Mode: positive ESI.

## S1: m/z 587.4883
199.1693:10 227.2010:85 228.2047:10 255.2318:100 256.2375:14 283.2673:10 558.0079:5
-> Ion formula probably C34H67O7+. A better scan would help confirm this. Estimated probability 0.81. Retention time: 9.6 min.
Peak formulas, by exact mass: 199.1693: C12H23O2+ | 227.2010: C14H27O2+ | 255.2318: C16H31O2+

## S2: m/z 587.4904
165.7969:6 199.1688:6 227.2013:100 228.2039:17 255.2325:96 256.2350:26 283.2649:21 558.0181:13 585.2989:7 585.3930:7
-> Ion formula probably C34H67O7+. A better scan would help confirm this. Estimated probability 0.86. Retention time: 9.6 min.
Peak formulas, by exact mass: 199.1688: C12H23O2+ | 227.2013: C14H27O2+ | 255.2325: C16H31O2+ | 283.2649: C18H35O2+

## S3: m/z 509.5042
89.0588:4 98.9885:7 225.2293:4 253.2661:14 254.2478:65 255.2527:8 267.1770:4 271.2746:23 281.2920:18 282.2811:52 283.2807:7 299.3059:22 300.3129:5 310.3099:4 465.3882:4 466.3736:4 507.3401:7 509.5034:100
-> Ion formula probably C32H65N2O2+. A better scan would help confirm this. Retention time: 9.7 min.

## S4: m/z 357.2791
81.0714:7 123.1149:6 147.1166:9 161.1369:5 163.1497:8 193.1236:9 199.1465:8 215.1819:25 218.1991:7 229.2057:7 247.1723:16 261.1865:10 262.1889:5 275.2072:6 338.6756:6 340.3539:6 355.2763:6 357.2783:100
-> The ion is C24H37O2+. A better scan would help confirm this. Retention time: 9.7 min.

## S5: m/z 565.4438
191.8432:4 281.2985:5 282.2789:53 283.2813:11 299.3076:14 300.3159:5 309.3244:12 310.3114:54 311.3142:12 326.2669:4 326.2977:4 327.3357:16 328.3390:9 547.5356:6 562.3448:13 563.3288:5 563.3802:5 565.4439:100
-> Ion formula probably C32H62NaO6+. This ion alone may not settle the call. Much of the strong signal is not assigned to this ion. Retention time: 9.7 min.

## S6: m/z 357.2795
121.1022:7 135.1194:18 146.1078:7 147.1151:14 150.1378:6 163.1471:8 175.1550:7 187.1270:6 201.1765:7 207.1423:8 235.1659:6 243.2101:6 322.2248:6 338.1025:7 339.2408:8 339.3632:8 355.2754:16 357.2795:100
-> The ion is C24H37O2+. A better scan would help confirm this. Retention time: 9.7 min.

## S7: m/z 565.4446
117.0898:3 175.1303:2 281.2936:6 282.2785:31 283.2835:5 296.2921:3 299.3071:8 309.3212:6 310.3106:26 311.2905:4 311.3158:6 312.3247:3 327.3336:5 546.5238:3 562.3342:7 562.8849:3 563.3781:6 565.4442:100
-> Ion formula probably C32H62NaO6+. This ion alone may not settle the call. Retention time: 9.7 min.

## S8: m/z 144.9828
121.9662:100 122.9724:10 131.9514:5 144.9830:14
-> The ion is C5H2N2NaS+. Much of the strong signal is not assigned to this ion. Retention time: 9.7 min.

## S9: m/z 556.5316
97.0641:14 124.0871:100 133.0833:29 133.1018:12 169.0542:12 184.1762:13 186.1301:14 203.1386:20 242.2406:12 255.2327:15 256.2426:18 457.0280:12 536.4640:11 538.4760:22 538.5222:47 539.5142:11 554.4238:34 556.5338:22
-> Ion formula probably C34H70NO4+. Retention time: 9.8 min.

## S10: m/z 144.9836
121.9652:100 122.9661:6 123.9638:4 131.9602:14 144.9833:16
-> Ion formula probably C5H2N2NaS+. A better scan would help confirm this. Much of the strong signal is not assigned to this ion. Retention time: 9.8 min.

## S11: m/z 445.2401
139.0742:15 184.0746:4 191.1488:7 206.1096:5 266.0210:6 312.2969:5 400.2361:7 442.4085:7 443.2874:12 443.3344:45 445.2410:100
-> Ion formula probably C27H30FN4O+. A better scan would help confirm this. Retention time: 9.8 min.

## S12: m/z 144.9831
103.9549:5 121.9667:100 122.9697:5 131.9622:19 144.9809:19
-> Ion formula probably C5H2N2NaS+. The call may need more than this one scan. Much of the strong signal is not assigned to this ion. Retention time: 9.8 min.

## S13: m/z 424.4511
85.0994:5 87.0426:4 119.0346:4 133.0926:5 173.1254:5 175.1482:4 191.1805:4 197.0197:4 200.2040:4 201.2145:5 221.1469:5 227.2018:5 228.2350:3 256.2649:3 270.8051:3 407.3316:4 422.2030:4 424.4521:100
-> Ion formula probably C28H58NO+. A better scan would help confirm this. Retention time: 9.9 min.

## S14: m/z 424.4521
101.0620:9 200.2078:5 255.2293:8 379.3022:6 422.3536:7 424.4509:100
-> Ion formula probably C28H58NO+. A better scan would help confirm this. Retention time: 10.0 min.

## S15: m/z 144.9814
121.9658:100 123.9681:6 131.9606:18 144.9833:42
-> Reads as inorganic or metal-containing ion. Estimated probability 0.80. Retention time: 10.0 min.

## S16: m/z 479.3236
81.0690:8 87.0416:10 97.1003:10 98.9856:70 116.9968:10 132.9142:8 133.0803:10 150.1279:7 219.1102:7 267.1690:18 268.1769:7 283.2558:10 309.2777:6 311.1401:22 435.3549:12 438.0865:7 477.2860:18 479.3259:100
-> Low-mass fragments fit 150.1279 C10H16N+, 97.1003 C7H13+. Retention time: 10.0 min.

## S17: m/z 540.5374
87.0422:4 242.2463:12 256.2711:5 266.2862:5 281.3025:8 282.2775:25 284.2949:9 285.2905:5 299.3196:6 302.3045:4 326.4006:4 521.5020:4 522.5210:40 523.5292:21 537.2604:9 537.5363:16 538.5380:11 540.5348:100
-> Ion formula probably C34H70NO3+. Retention time: 10.1 min.

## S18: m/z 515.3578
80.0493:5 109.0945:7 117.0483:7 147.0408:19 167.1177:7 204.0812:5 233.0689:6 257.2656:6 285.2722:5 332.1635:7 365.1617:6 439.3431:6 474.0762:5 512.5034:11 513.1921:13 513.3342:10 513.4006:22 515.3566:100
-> Ion formula probably C28H51O8+. A better scan would help confirm this. Retention time: 10.1 min.

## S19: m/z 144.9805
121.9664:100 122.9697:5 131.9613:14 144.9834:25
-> Reads as inorganic or metal-containing ion. Estimated probability 0.80. Retention time: 10.2 min.

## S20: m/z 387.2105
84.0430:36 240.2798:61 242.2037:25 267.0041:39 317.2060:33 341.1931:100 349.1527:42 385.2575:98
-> Ion formula probably C22H31N2O2S+. A better scan would help confirm this. Retention time: 10.2 min.

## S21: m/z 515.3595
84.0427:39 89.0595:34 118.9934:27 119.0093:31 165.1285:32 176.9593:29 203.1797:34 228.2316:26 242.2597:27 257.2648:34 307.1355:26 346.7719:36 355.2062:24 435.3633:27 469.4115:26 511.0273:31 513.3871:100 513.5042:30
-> Low-mass fragments fit 165.1285 C11H17O+, 89.0595 C4H9O2+. Retention time: 10.2 min.

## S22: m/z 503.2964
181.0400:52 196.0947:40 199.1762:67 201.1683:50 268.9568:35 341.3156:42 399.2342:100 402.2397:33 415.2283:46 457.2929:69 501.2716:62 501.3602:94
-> Ion formula probably C27H44NaO7+. A better scan would help confirm this. Retention time: 10.2 min.

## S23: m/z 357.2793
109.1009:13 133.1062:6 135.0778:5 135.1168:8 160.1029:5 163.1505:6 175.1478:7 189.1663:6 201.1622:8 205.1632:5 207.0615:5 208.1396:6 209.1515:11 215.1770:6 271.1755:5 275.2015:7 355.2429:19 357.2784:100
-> Ion formula probably C24H37O2+. Retention time: 10.2 min.

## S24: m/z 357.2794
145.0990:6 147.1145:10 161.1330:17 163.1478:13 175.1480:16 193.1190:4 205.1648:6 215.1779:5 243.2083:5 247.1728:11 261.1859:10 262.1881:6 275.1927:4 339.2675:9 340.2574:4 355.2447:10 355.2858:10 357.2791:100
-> The ion is C24H37O2+. Retention time: 10.2 min.

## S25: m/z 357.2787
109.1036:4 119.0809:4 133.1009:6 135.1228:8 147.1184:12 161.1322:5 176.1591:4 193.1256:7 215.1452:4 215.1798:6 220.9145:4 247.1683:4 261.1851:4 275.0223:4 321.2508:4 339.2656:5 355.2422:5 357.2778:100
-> The ion is C24H37O2+. Retention time: 10.2 min.

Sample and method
Source: Homo sapiens
Acquired on: maXis
Study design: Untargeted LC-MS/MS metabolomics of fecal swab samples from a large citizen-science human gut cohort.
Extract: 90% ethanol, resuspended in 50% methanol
Material: feces
Dataset: AmericanGut3K dataset
MassIVE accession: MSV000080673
